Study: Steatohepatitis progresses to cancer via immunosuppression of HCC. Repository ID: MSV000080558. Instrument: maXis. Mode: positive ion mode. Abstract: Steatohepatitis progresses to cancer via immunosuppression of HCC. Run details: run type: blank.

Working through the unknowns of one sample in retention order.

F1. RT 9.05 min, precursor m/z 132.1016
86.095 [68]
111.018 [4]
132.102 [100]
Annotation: Mass differences fit CH2O2 to 86.095. [M+H]+ of C6H13NO2; probably Leucine, CC(C)CC(N)C(=O)O or a near isomer. Likely class: Carboxylic acids and derivatives.
Structure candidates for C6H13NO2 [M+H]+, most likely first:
Leucine, CC(C)CC(N)C(=O)O 72%
Isoleucine, CCC(C)C(N)C(=O)O 5%
other 23%

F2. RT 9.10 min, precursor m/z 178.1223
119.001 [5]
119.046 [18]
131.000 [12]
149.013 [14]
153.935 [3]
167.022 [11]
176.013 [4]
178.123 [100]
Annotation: Composition C11H16NO+; not identified further. This scan alone may not settle the call.

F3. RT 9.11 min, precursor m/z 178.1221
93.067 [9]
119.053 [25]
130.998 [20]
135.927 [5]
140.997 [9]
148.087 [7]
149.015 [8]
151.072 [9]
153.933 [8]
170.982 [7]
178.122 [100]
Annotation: Composition C11H16NO+; not identified further. This scan alone may not settle the call.

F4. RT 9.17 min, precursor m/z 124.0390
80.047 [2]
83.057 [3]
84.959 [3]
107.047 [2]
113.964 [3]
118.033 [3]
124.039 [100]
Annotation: Best ion formula, uncertain: C6H6NO2+.

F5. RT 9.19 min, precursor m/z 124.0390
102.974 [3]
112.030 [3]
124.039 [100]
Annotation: Best ion formula, uncertain: C6H6NO2+. This scan alone may not settle the call.

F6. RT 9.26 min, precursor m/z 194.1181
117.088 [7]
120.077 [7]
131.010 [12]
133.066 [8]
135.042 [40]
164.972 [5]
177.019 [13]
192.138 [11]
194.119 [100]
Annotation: Best ion formula, uncertain: C11H16NO2+.

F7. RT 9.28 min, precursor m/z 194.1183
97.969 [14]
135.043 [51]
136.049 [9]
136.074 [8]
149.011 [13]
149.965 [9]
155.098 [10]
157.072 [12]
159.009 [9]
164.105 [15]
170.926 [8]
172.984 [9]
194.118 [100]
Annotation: Mass differences fit C3H9N to 135.043. Composition C11H16NO2+; not identified further. This scan alone may not settle the call.

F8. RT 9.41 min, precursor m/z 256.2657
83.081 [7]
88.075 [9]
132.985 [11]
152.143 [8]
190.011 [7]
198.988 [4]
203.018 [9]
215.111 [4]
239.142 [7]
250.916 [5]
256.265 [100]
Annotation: Best ion formula, uncertain: C16H34NO+. This scan alone may not settle the call.

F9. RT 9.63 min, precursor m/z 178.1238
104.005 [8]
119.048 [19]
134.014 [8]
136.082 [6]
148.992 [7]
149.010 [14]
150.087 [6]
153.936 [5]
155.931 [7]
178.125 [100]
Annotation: Composition C11H16NO+; not identified further. This scan alone may not settle the call.

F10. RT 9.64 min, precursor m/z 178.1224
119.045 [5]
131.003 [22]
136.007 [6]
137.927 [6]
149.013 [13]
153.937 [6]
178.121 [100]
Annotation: Best ion formula, uncertain: C11H16NO+. This scan alone may not settle the call.

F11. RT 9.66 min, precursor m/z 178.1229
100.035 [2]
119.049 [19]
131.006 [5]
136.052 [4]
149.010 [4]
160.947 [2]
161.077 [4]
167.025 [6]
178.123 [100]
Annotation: Mass differences fit C3H9N to 119.049. Composition C11H16NO+; not identified further. This scan alone may not settle the call.

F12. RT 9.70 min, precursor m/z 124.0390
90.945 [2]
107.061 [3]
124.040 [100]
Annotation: Composition C6H6NO2+; not identified further. This scan alone may not settle the call.

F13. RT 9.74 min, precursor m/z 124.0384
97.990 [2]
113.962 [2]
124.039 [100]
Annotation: Composition C6H6NO2+; not identified further. This scan alone may not settle the call.

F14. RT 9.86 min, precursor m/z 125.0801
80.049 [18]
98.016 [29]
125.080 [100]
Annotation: Reads as inorganic or metal-containing ion. This scan alone may not settle the call.

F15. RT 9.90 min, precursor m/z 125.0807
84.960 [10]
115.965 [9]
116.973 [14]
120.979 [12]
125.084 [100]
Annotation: Reads as inorganic or metal-containing ion. This scan alone may not settle the call.

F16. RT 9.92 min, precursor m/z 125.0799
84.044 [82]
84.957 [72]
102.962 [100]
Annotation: Reads as inorganic or metal-containing ion. This scan alone may not settle the call.

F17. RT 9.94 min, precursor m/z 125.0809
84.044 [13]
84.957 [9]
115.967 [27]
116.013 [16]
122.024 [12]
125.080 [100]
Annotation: Reads as inorganic or metal-containing ion. This scan alone may not settle the call.

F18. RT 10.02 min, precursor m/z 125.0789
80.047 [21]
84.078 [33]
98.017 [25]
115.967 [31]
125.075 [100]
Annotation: Reads as inorganic or metal-containing ion. This scan alone may not settle the call.

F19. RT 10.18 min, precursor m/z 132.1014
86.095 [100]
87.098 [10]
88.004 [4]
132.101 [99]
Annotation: Mass differences fit CH2O2 to 86.095. [M+H]+ of C6H13NO2; a weak lead is Leucine, CC(C)CC(N)C(=O)O or something close to it. Likely class: Carboxylic acids and derivatives. This scan alone may not settle the call.
Structure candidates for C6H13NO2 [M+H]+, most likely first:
Leucine, CC(C)CC(N)C(=O)O 51%
Isoleucine, CCC(C)C(N)C(=O)O 8%
other 41%

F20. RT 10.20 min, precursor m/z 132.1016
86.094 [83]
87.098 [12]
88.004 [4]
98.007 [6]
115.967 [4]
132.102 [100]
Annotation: Composition C6H14NO2+; not identified further. This scan alone may not settle the call.

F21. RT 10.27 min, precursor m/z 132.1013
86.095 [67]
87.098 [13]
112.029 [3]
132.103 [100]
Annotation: Mass differences fit CH2O2 to 86.095. Ion C6H14NO2+, likely [M+H]+ of C6H13NO2; structure open. Likely class: Carboxylic acids and derivatives. This scan alone may not settle the call.
Structure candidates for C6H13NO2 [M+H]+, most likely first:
Leucine, CC(C)CC(N)C(=O)O 24%
other 76%

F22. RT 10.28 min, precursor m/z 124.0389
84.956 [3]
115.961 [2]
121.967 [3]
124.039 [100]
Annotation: Composition C6H6NO2+; not identified further. This scan alone may not settle the call.

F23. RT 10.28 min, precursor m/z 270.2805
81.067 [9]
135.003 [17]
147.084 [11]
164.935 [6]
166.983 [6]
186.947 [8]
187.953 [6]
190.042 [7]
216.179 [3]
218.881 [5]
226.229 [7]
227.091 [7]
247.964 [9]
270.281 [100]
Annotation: Best ion formula, uncertain: C17H36NO+. This scan alone may not settle the call.

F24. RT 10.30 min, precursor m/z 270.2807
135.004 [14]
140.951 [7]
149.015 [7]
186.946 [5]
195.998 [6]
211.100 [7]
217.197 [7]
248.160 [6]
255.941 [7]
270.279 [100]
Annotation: Best ion formula, uncertain: C17H36NO+. This scan alone may not settle the call.

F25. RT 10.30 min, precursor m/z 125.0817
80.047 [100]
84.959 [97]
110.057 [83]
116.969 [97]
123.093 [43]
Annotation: Best ion formula, uncertain: C5H9N4+. This scan alone may not settle the call.

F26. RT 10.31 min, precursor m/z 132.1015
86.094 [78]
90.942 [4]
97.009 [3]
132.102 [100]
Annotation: Composition C6H14NO2+; not identified further. This scan alone may not settle the call.

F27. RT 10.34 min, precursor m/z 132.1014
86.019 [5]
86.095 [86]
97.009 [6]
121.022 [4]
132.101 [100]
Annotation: Mass differences fit CH2O2 to 86.095. Ion C6H14NO2+, likely [M+H]+ of C6H13NO2; structure open. Likely class: Carboxylic acids and derivatives. This scan alone may not settle the call.
Structure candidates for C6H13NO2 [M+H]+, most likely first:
Leucine, CC(C)CC(N)C(=O)O 19%
other 81%

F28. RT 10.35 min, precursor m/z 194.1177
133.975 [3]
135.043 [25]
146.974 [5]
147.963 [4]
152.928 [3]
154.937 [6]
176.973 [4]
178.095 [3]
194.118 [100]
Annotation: Mass differences fit C3H9N to 135.043. Best ion formula, uncertain: C11H16NO2+.

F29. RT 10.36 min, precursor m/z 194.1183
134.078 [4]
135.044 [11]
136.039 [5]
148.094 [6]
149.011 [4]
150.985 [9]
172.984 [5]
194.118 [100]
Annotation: Mass differences fit C3H9N to 135.044. Best ion formula, uncertain: C11H16NO2+. This scan alone may not settle the call.
